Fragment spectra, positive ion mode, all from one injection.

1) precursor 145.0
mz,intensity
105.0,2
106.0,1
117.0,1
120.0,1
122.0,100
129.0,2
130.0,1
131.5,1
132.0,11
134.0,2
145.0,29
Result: Best ion formula, uncertain: C5H2N2NaS+. This scan alone may not settle the call. RT = 9.0 min

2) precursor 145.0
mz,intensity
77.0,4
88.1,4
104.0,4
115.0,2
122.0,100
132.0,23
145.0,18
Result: Best ion formula, uncertain: C5H2N2NaS+. This scan alone may not settle the call. RT = 8.7 min

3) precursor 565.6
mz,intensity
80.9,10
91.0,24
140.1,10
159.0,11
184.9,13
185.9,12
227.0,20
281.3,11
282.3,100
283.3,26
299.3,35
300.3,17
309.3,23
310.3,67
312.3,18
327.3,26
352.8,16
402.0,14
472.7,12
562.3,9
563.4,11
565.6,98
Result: Best ion formula, uncertain: C36H73N2O2+. This scan alone may not settle the call. (p = 0.67). RT = 8.8 min.
Chance of each structure for C36H72N2O2 [M+H]+: N-[2-(hexadecanoylamino)ethyl]octadecanamide, CCCCCCCCCCCCCCCCCC(=O)NCCNC(=O)CCCCCCCCCCCCCCC, p=21% | N-[4-(hexadecanoylamino)butyl]hexadecanamide, CCCCCCCCCCCCCCCC(=O)NCCCCNC(=O)CCCCCCCCCCCCCCC, p=14% | not listed, p=65%

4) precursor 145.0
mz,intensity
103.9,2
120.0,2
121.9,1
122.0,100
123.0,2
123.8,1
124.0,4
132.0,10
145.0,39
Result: Best ion formula, uncertain: C5H2N2NaS+. This scan alone may not settle the call. RT = 8.8 min

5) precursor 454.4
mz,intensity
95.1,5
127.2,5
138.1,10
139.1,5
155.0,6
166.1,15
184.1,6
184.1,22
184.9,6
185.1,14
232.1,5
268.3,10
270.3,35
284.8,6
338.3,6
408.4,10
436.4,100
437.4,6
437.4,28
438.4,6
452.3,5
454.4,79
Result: Best ion formula, uncertain: C28H56NO3+. This scan alone may not settle the call. (p = 0.89). RT = 8.3 min

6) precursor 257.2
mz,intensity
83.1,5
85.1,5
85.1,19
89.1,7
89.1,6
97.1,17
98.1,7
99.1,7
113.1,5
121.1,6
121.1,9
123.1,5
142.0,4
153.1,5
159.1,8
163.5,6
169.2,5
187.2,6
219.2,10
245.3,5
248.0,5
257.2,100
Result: Best ion formula, uncertain: C16H33O2+. This scan alone may not settle the call. RT = 7.5 min

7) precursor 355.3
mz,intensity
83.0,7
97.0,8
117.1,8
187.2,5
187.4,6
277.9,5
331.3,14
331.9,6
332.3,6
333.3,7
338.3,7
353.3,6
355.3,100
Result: The ion is C21H39O4+. This scan alone may not settle the call. RT = 6.9 min

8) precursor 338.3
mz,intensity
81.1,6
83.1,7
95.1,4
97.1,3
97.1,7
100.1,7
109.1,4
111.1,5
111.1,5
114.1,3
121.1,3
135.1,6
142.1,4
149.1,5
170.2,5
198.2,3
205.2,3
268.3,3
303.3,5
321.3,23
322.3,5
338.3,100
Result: The ion is C22H44NO+. This scan alone may not settle the call. RT = 8.3 min

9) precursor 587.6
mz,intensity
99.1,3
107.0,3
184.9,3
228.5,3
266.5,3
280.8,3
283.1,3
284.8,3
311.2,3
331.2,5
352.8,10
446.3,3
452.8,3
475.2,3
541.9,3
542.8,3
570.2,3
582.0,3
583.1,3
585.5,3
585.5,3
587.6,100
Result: Best ion formula, uncertain: C36H72N2NaO2+. Another ion of the same compound would help confirm this. RT = 8.8 min

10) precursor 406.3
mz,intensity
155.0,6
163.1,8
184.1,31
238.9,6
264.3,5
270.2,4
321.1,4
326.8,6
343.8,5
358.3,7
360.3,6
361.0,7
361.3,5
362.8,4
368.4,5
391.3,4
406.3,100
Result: Best ion formula, uncertain: C25H44NO3+. This scan alone may not settle the call. RT = 7.6 min

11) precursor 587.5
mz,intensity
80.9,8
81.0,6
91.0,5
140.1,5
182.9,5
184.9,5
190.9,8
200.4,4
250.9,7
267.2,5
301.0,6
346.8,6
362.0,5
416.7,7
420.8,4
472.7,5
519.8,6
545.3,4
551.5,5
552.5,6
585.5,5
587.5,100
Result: Best ion formula, uncertain: C36H72N2NaO2+. Another ion of the same compound would help confirm this. RT = 8.8 min

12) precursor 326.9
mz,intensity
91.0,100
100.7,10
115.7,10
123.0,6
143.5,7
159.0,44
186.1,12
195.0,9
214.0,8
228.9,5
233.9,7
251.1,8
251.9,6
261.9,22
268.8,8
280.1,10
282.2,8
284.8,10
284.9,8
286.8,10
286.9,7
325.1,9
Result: Reads as inorganic or metal-containing ion. This scan alone may not settle the call. (p = 0.72). RT = 8.9 min

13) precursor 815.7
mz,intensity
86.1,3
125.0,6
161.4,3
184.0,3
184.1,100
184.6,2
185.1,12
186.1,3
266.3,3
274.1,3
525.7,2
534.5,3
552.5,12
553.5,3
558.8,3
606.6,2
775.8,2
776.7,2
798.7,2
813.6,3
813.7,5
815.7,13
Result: Probably SM 42:1;O2, C47H95N2O6P, as [M+H]+. This scan alone may not settle the call. (p = 0.76). RT = 7.0 min

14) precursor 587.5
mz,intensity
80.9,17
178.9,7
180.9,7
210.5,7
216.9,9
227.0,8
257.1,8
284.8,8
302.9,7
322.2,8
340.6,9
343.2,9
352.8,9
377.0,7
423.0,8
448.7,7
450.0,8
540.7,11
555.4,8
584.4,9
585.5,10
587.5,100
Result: Best ion formula, uncertain: C36H72N2NaO2+. Another ion of the same compound would help confirm this. RT = 8.8 min

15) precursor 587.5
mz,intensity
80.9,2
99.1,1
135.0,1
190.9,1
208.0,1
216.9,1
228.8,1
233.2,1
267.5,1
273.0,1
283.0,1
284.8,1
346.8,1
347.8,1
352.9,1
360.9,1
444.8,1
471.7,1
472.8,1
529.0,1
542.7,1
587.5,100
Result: Best ion formula, uncertain: C36H72N2NaO2+. Another ion of the same compound would help confirm this. RT = 8.9 min

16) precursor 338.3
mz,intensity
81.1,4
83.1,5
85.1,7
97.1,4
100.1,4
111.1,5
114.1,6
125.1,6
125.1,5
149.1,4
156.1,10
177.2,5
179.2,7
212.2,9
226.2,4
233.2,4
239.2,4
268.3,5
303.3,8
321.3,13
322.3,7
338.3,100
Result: Best ion formula, uncertain: C22H44NO+. This scan alone may not settle the call. RT = 8.3 min

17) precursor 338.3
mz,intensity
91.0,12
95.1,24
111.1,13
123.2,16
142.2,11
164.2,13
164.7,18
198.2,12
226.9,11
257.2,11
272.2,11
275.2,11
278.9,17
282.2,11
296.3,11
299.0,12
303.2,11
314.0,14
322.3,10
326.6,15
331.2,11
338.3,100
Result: Best ion formula, uncertain: C22H44NO+. This scan alone may not settle the call. RT = 7.0 min

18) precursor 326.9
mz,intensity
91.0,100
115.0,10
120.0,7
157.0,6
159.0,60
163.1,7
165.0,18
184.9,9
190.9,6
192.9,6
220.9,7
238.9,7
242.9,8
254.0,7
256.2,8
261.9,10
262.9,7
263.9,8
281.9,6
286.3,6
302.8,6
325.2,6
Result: Reads as inorganic or metal-containing ion. This scan alone may not settle the call. (p = 0.59). RT = 9.0 min

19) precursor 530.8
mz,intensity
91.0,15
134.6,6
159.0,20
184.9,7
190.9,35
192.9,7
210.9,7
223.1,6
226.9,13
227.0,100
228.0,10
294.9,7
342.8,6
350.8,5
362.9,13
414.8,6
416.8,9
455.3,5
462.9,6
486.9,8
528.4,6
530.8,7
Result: Reads as inorganic or metal-containing ion. This scan alone may not settle the call. (p = 0.68). RT = 9.2 min

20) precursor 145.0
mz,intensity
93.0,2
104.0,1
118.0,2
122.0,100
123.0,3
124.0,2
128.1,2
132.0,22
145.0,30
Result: Best ion formula, uncertain: C5H2N2NaS+. This scan alone may not settle the call. RT = 9.0 min

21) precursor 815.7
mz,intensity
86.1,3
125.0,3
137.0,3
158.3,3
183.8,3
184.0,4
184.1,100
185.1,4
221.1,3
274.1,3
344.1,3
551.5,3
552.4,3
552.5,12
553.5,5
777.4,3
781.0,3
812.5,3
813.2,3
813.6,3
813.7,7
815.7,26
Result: Probably SM 42:1;O2, C47H95N2O6P, as [M+H]+. This scan alone may not settle the call. (p = 0.78). RT = 6.9 min

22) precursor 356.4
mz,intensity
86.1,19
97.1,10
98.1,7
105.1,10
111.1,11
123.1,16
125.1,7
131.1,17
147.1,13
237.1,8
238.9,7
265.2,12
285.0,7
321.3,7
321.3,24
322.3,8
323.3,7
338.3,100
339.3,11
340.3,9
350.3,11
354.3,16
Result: Best ion formula, uncertain: C22H46NO2+. This scan alone may not settle the call. (p = 0.90). RT = 7.0 min

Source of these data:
MS platform: impact
Method: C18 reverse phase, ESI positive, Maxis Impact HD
Run type: blank
Dataset: Malawi Legume Study
